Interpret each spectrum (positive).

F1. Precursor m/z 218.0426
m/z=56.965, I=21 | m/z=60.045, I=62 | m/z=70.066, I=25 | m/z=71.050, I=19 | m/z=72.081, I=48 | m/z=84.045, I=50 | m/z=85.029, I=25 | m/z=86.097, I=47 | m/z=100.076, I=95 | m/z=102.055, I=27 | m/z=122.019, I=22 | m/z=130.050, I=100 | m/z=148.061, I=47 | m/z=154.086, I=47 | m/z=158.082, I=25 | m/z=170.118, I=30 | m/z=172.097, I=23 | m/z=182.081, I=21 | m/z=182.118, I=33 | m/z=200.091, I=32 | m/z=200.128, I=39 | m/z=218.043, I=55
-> Best ion formula, uncertain: C9H9NNaO4+. Another ion of the same compound would help confirm this. Much of the strong signal is not assigned to this ion. Retention time: 0.7 min.

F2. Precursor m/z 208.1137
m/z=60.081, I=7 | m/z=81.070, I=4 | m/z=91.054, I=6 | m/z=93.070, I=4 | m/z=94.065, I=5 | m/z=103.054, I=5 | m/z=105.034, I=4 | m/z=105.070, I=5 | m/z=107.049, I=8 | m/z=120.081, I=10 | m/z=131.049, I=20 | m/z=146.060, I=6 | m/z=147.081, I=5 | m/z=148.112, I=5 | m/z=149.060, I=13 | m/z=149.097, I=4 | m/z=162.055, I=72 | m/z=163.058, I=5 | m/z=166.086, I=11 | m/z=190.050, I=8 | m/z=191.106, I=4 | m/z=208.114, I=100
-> Low-mass fragments fit 148.112 C10H14N+, 120.081 C8H10N+, 105.070 C8H9+, 103.054 C8H7+, 94.065 C6H8N+, 93.070 C7H9+, 91.054 C7H7+, 81.070 C6H9+, 60.081 C3H10N+. No confident formula. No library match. Retention time: 0.7 min.

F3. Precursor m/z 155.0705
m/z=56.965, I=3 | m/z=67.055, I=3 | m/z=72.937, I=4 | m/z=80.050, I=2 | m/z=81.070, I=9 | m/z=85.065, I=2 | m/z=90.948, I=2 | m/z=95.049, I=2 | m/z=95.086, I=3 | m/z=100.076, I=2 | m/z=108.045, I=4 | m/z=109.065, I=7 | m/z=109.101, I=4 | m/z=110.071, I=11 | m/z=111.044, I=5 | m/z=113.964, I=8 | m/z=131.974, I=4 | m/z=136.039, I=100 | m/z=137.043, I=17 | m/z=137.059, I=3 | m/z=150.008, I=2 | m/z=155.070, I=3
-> Best ion formula, uncertain: C8H11O3+. Possibly formed in the source. Much of the strong signal is not assigned to this ion. Retention time: 0.7 min.

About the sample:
Source: Homo sapiens
MS platform: Q Exactive
Run details: material: urine; extract: methanol; method: C18 positive ESI, Q Exactive; clinical group: healthy
Data set: Amerindians UrbanizationGradient
